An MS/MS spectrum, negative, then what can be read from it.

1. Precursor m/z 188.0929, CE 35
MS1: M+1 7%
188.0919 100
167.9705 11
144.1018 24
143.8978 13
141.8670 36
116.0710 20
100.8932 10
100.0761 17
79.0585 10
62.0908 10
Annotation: Ion formula C8H14NO4-; adduct and structure open. A better scan would help confirm this. RT 7.0 min.

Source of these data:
Sample origin: Homo sapiens
Mass spectrometer: Thermo Fusion Tribrid Orbitrap
Study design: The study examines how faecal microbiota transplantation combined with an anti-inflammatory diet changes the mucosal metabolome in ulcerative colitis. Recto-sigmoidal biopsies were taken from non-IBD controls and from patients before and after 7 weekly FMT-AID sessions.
Clinical group: ulcerative colitis
Material: colon biopsy
Treatment: before FMT-AID
Run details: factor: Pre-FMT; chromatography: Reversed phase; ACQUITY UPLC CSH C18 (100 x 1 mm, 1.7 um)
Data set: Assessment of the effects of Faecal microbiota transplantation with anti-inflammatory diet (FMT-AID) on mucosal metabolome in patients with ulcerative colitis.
